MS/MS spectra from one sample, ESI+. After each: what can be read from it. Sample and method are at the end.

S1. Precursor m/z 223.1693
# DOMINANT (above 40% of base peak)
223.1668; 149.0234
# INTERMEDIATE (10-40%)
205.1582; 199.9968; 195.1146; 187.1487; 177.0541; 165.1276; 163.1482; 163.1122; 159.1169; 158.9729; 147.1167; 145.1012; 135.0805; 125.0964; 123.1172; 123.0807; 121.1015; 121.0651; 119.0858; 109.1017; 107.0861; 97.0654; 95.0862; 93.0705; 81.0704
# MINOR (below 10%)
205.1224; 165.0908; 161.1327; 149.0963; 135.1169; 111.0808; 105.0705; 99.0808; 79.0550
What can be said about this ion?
The ion is C14H23O2+. (p = 0.96). Observed at 8.4 min.
Fragment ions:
- 79.0550 C6H7+
- 81.0704 C6H9+
- 93.0705 C7H9+
- 95.0862 C7H11+
- 97.0654 C6H9O+
- 99.0808 C6H11O+
- 105.0705 C8H9+
- 107.0861 C8H11+
- 109.1017 C8H13+
- 111.0808 C7H11O+
- 119.0858 C9H11+
- 121.0651 C8H9O+
- 121.1015 C9H13+
- 123.0807 C8H11O+
- 123.1172 C9H15+
- 125.0964 C8H13O+ (C6H10O lost)
- 135.0805 C9H11O+ (C5H12O lost)
- 135.1169 C10H15+ (C4H8O2 lost)
- 145.1012 C11H13+ (C3H10O2 lost)
- 147.1167 C11H15+ (C3H8O2 lost)
- 149.0963 C10H13O+ (C4H10O lost)
- 159.1169 C12H15+ (C2H8O2 lost)
- 161.1327 C12H17+ (C2H6O2 lost)
- 163.1122 C11H15O+ (C3H8O lost)
- 163.1482 C12H19+ (C2H4O2 lost)
- 165.0908 C10H13O2+ (C4H10 lost)
- 165.1276 C11H17O+ (C3H6O lost)
- 187.1487 C14H19+ (2 H2O lost)

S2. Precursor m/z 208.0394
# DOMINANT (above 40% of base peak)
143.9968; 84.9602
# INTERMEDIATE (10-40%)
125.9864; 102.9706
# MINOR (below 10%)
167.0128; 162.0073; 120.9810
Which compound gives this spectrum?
Likely calcium adduct ion: CaC7H10N3O2+. (p = 0.80). Observed at 8.5 min.

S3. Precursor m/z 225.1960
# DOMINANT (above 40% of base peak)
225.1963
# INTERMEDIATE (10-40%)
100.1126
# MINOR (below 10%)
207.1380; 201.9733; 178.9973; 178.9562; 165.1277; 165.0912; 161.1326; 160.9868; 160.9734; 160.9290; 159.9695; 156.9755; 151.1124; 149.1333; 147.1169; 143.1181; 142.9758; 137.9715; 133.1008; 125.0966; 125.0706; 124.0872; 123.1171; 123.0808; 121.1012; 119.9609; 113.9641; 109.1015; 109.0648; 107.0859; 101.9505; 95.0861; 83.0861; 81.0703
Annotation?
Likely Dicyclohexylurea, O=C(NC1CCCCC1)NC1CCCCC1 (C13H24N2O, [M+H]+). Likely class: Organic carbonic acids and derivatives. This scan alone may not settle the call. (p = 0.79). Observed at 8.5 min.
Candidates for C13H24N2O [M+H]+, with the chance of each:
- Dicyclohexylurea, O=C(NC1CCCCC1)NC1CCCCC1 79%
- other 21%
Fragment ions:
- 81.0703 C6H9+
- 83.0861 C6H11+
- 100.1126 C6H14N+
- 109.1015 C8H13+
- 143.1181 C7H15N2O+ (C6H10 lost)
- 225.1963 C13H25N2O+ precursor

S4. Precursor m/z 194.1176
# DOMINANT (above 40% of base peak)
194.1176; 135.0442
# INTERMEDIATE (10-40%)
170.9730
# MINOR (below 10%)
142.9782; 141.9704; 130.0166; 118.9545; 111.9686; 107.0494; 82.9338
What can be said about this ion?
Ion formula probably C11H16NO2+. This spectrum alone may not be enough to confirm it. (p = 0.76). Observed at 8.5 min.
Fragment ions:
- 107.0494 C7H7O+ (C4H9NO lost)
- 135.0442 C8H7O2+ (C3H9N lost)
- 194.1176 C11H16NO2+ precursor

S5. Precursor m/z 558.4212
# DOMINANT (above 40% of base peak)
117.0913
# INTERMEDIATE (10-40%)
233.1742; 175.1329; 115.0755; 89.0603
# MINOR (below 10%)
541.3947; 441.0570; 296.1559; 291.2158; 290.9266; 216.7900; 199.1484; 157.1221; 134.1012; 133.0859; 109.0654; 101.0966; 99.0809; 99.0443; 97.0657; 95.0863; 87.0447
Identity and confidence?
[M+NH4]+ of C27H56O10; best candidate, uncertain: PPG (9), CC(O)COC(C)COC(C)COC(C)COC(C)COC(C)COC(C)COC(C)COC(C)CO. (p = 0.66). Observed at 8.5 min.
Candidates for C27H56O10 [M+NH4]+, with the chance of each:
- PPG (9), CC(O)COC(C)COC(C)COC(C)COC(C)COC(C)COC(C)COC(C)COC(C)CO 66%
- other 34%
Fragment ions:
- 89.0603 C4H9O2+
- 95.0863 C7H11+
- 97.0657 C6H9O+
- 99.0809 C6H11O+
- 101.0966 C6H13O+
- 109.0654 C7H9O+
- 115.0755 C6H11O2+
- 117.0913 C6H13O2+
- 175.1329 C9H19O3+
- 541.3947 C27H57O10+ (NH3 lost)

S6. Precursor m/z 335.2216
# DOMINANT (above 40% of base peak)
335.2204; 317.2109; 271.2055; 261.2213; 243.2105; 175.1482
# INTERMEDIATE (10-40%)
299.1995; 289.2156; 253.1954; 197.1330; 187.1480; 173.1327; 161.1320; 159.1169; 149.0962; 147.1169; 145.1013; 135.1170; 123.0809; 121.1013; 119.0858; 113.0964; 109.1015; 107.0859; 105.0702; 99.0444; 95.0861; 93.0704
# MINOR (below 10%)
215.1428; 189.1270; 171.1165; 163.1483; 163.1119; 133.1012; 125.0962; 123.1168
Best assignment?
Mass differences fit H2O to 317.2109, CH2O2 to 289.2156, CH2O2 + H2O to 271.2055, C2H2O3 to 261.2213. Fragments with one fitting formula: 173.1327 C13H17+, 163.1483 C12H19+, 163.1119 C11H15O+, 159.1169 C12H15+, 149.0962 C10H13O+, 147.1169 C11H15+, 145.1013 C11H13+, 135.1170 C10H15+, 133.1012 C10H13+, 125.0962 C8H13O+, 123.1168 C9H15+, 123.0809 C8H11O+, 121.1013 C9H13+, 119.0858 C9H11+, 113.0964 C7H13O+, 109.1015 C8H13+, 107.0859 C8H11+, 105.0702 C8H9+, 99.0444 C5H7O2+, 95.0861 C7H11+, 93.0704 C7H9+. No formula scored well. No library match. Observed at 8.6 min.

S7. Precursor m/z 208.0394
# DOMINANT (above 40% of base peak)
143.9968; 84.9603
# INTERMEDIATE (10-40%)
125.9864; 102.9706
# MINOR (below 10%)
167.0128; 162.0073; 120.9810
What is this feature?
Likely calcium adduct ion: CaC7H10N3O2+. (p = 0.80). Observed at 8.7 min.

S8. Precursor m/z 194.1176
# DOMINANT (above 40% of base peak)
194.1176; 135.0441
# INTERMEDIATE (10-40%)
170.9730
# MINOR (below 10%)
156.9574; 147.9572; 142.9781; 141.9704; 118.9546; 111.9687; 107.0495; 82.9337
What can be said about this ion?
Ion formula probably C11H16NO2+. This spectrum alone may not be enough to confirm it. (p = 0.76). Observed at 8.7 min.
Fragment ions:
- 107.0495 C7H7O+ (C4H9NO lost)
- 135.0441 C8H7O2+ (C3H9N lost)
- 194.1176 C11H16NO2+ precursor

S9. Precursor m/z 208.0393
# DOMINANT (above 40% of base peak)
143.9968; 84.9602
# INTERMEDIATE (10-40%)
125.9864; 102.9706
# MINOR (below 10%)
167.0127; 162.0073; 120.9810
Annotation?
Likely calcium adduct ion: CaC7H10N3O2+. (p = 0.80). Observed at 8.7 min.

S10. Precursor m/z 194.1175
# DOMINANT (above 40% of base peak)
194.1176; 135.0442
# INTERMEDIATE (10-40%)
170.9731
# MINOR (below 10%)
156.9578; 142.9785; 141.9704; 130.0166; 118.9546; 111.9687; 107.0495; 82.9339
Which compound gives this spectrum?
Ion formula probably C11H16NO2+. This spectrum alone may not be enough to confirm it. (p = 0.76). Observed at 8.8 min.
Fragment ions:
- 107.0495 C7H7O+ (C4H9NO lost)
- 135.0442 C8H7O2+ (C3H9N lost)
- 194.1176 C11H16NO2+ precursor

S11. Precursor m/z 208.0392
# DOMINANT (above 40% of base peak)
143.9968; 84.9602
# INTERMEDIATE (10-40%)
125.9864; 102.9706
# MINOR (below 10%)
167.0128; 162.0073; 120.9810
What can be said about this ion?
Likely calcium adduct ion: CaC7H10N3O2+. (p = 0.80). Observed at 8.8 min.

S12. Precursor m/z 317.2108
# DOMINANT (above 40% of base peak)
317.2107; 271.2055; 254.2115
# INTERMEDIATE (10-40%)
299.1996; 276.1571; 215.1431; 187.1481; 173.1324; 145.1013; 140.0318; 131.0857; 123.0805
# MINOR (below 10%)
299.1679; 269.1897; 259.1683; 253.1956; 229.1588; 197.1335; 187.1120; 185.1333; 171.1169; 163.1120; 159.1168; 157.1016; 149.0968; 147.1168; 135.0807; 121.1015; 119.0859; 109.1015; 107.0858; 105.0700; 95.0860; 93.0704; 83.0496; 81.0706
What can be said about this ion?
The ion is C20H29O3+. (p = 0.99). Observed at 8.8 min.
Candidates, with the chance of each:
- Gibberellin A12 aldehyde, C=C1CC23CC1CCC2C1(C)CCCC(C)(C(=O)O)C1C3C=O as [M+H]+ 7%
- CC(C)C1(O)C=C2C(=O)CC3C(C)(C(=O)O)CCCC3(C)C2CC1 as [M+H-H2O]+ 7%
- other 86%
Fragment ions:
- 81.0706 C6H9+
- 83.0496 C5H7O+
- 93.0704 C7H9+
- 95.0860 C7H11+
- 105.0700 C8H9+
- 107.0858 C8H11+
- 109.1015 C8H13+
- 119.0859 C9H11+
- 121.1015 C9H13+
- 123.0805 C8H11O+
- 131.0857 C10H11+
- 135.0807 C9H11O+
- 145.1013 C11H13+
- 147.1168 C11H15+
- 149.0968 C10H13O+
- 157.1016 C12H13+
- 159.1168 C12H15+
- 163.1120 C11H15O+
- 171.1169 C13H15+
- 173.1324 C13H17+
- 185.1333 C14H17+
- 187.1120 C13H15O+
- 187.1481 C14H19+
- 197.1335 C15H17+
- 215.1431 C15H19O+
- 229.1588 C16H21O+ (C4H8O2 lost)
- 253.1956 C19H25+ (CH2O2 + H2O lost)
- 269.1897 C19H25O+ (CH4O2 lost)
- 271.2055 C19H27O+ (CH2O2 lost)
- 317.2107 C20H29O3+ precursor

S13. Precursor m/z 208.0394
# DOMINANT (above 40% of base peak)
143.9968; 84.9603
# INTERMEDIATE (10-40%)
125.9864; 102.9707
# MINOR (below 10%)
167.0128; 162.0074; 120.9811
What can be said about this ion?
Likely calcium adduct ion: CaC7H10N3O2+. (p = 0.80). Observed at 8.9 min.

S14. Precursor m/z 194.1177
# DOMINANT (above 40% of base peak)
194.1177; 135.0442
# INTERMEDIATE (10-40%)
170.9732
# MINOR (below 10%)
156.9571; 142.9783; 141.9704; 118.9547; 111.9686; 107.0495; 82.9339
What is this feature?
Ion formula probably C11H16NO2+. This spectrum alone may not be enough to confirm it. (p = 0.76). Observed at 9.0 min.
Fragment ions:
- 107.0495 C7H7O+ (C4H9NO lost)
- 135.0442 C8H7O2+ (C3H9N lost)
- 194.1177 C11H16NO2+ precursor

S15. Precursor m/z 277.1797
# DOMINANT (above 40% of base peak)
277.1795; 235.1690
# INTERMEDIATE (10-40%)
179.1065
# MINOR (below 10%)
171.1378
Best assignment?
Ion C17H25O3+, likely [M+H]+ of C17H24O3; structure open. (p = 0.74). Observed at 9.0 min.
Candidates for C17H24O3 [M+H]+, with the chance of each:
- (3,6-ditert-butyl-2-formylphenyl) acetate, CC(=O)Oc1c(C(C)(C)C)ccc(C(C)(C)C)c1C=O 9%
- (2,6-ditert-butyl-4-formylphenyl) acetate, CC(=O)Oc1c(C(C)(C)C)cc(C=O)cc1C(C)(C)C 4%
- CC(=O)OC=C1C=C(C(C)(C)C)C(=O)C(C(C)(C)C)=C1 3%
- other 84%
Fragment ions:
- 179.1065 C11H15O2+ (C6H10O lost)
- 235.1690 C15H23O2+ (C2H2O lost)
- 277.1795 C17H25O3+ precursor

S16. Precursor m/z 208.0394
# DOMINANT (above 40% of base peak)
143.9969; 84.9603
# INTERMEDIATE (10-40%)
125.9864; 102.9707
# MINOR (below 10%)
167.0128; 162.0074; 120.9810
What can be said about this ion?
Likely calcium adduct ion: CaC7H10N3O2+. (p = 0.80). Observed at 9.2 min.

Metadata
Sample origin: Pseudo-nitzschia delicatissima
Mass spectrometer: Q Exactive
Study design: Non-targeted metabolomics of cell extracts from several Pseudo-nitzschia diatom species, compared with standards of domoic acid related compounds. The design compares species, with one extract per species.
Extract: 20% methanol
Material: cell extract
Method: Q Exactive, positive mode, top5 DDA
Study: Pseudonitzschia Cell Extracts 191228
